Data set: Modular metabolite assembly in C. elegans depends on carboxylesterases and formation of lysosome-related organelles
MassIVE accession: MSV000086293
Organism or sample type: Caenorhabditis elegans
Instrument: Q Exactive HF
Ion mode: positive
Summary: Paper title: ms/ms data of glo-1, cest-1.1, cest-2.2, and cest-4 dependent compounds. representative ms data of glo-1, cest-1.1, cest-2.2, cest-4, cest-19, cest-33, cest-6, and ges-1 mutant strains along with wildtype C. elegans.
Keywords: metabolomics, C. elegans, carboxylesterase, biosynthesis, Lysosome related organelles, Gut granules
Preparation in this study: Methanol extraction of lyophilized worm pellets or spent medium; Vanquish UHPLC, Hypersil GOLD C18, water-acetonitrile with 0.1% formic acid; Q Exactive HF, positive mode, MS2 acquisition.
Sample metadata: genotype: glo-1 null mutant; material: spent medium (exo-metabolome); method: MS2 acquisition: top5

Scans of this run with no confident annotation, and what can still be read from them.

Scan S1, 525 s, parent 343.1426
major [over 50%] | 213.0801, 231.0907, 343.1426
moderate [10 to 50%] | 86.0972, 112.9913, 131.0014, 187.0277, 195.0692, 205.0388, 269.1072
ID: Fragments with one fitting formula: 86.0972 C5H12N+.

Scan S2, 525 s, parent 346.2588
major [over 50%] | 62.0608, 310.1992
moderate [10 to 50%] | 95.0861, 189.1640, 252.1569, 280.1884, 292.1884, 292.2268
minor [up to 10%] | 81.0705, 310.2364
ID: C18H36NO5+; most likely C18H35NO5 as [M+H]+. No structure assigned.

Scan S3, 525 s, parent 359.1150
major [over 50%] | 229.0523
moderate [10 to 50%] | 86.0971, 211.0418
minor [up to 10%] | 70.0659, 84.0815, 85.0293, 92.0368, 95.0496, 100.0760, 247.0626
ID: Fragments with one fitting formula: 100.0760 C5H10NO+, 95.0496 C6H7O+, 86.0971 C5H12N+, 85.0293 C4H5O2+, 84.0815 C5H10N+.

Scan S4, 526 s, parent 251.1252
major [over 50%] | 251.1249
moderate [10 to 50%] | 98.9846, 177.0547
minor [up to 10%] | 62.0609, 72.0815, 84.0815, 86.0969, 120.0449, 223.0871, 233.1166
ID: Fragments with one fitting formula: 86.0969 C5H12N+, 84.0815 C5H10N+, 72.0815 C4H10N+. Possible markers: 86.0969 (leucine or isoleucine immonium).

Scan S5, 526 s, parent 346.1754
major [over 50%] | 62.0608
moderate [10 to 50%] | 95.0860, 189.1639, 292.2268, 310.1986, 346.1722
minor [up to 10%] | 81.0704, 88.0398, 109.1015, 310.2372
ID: Fragments with one fitting formula: 109.1015 C8H13+, 95.0860 C7H11+, 88.0398 C3H6NO2+, 81.0704 C6H9+, 62.0608 C2H8NO+.

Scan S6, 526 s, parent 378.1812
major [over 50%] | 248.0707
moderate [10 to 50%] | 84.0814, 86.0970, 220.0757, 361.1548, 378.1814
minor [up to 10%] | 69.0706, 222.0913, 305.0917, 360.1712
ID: C22H24N3O3+; most likely C22H23N3O3 as [M+H]+. No structure assigned.
Assigned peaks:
  378.1814 C22H24N3O3+ precursor
  360.1712 C22H22N3O2+ (loss of H2O)
  248.0707 C16H10NO2+ (loss of C6H14N2O)
  222.0913 C15H12NO+ (loss of C7H12N2O2)
  220.0757 C15H10NO+ (loss of C7H14N2O2)
  86.0970 C5H12N+
  84.0814 C5H10N+
  69.0706 C5H9+

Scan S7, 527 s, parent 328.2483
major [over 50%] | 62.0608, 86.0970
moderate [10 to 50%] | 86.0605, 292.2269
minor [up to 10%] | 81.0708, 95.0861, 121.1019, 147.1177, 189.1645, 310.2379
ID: A weak lead: NAE 16:2;O2, C18H33NO4, [M+H]+.
Assigned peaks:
  147.1177 C11H15+ (loss of C7H19NO4)
  121.1019 C9H13+
  95.0861 C7H11+
  86.0970 C5H12N+
  86.0605 C4H8NO+
  81.0708 C6H9+
  62.0608 C2H8NO+

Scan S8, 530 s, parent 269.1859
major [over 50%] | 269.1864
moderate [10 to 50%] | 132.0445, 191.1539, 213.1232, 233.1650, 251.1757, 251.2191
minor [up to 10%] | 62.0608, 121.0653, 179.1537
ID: C14H25N2O3+; most likely C14H24N2O3 as [M+H]+. No structure assigned.
Assigned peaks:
  269.1864 C14H25N2O3+ precursor
  251.1757 C14H23N2O2+ (loss of H2O)
  233.1650 C14H21N2O+ (loss of 2 H2O)
  132.0445 C8H6NO+ (loss of C6H19NO2)
  121.0653 C8H9O+ (loss of C6H16N2O2)
  62.0608 C2H8NO+

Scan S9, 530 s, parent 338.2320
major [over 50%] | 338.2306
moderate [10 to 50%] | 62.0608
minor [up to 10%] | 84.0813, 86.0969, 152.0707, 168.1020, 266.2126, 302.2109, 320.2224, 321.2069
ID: Neutral losses: NH3 to 321.2069, H2O to 320.2224, 2 H2O to 302.2109. Fragments with one fitting formula: 152.0707 C8H10NO2+, 86.0969 C5H12N+, 84.0813 C5H10N+, 62.0608 C2H8NO+. Possible markers: 86.0969 (leucine or isoleucine immonium), 84.0813 (lysine or pipecolate immonium).

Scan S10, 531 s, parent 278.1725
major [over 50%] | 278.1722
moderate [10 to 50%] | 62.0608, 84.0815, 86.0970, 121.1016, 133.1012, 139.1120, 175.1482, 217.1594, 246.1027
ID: C14H25NNaO3+; most likely C14H25NO3 as [M+Na]+. No structure assigned. This ion alone may not settle the call.
Assigned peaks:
  278.1722 C14H25NNaO3+ precursor
  175.1482 C13H19+ (loss of CH6NNaO3)
  139.1120 C9H15O+ (loss of C5H10NNaO2)
  133.1012 C10H13+ (loss of C4H12NNaO3)
  121.1016 C9H13+ (loss of C5H12NNaO3)
  86.0970 C5H12N+ (loss of C9H13NaO3)
  84.0815 C5H10N+ (loss of C9H15NaO3)
  62.0608 C2H8NO+

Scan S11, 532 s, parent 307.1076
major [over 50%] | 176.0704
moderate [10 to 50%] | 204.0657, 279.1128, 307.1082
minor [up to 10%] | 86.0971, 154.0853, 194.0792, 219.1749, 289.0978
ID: Neutral losses: CO to 279.1128. Formula candidates: C10H19N4O5S+, score 0.51. If right, neutral C10H18N4O5S, [M+H]+. Assuming C10H19N4O5S+: fragments: 289.0978 C10H17N4O4S+, 279.1128 C9H19N4O4S+, 86.0971 C5H12N+.

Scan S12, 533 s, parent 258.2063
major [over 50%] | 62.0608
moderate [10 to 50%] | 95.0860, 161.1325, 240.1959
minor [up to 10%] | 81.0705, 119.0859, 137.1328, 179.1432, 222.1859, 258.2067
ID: A weak lead: NAE 12:1;O, C14H27NO3, [M+H]+.
Assigned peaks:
  258.2067 C14H28NO3+ precursor
  240.1959 C14H26NO2+ (loss of H2O)
  222.1859 C14H24NO+ (loss of 2 H2O)
  179.1432 C12H19O+ (loss of C2H9NO2)
  161.1325 C12H17+ (loss of C2H11NO3)
  137.1328 C10H17+ (loss of C4H11NO3)
  119.0859 C9H11+ (loss of C5H17NO3)
  95.0860 C7H11+ (loss of C7H17NO3)
  81.0705 C6H9+ (loss of C8H19NO3)
  62.0608 C2H8NO+ (loss of C12H20O2)

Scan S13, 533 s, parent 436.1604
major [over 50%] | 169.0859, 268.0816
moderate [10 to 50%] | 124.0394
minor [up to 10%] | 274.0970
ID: Tentative composition C21H26NO9+.
Ranked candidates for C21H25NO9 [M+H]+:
  COc1ccc(C(CC(=O)NCCC(=O)O)c2c(O)cc(C)oc2=O)c(OC)c1OC 0.15
  COC(=O)CC(c1cc(OC)c(OC)c(OC)c1)c1c(O)cc(C)n(CC(=O)O)c1=O 0.07
  COC(=O)CC(c1ccc(OC)c(OC)c1OC)c1c(O)cc(C)n(CC(=O)O)c1=O 0.05
  not listed 0.73
Assigned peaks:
  169.0859 C9H13O3+
  124.0394 C6H6NO2+

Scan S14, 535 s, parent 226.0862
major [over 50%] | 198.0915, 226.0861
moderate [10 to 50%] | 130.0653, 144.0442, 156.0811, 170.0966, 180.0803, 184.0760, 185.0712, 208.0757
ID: Neutral losses: H2O to 208.0757, CO to 198.0915, C2H2O to 184.0760, CH2O2 to 180.0803. Fragments with one fitting formula: 156.0811 C11H10N+, 130.0653 C9H8N+. Possible markers: 130.0653 (indole methylene).

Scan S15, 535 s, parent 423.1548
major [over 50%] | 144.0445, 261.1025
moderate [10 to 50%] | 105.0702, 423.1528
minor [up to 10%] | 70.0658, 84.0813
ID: Neutral losses: C6H10O5 to 261.1025. Fragments with one fitting formula: 144.0445 C9H6NO+, 105.0702 C8H9+, 70.0658 C4H8N+. Formula candidates: C15H27N4O8S+, score 0.19.
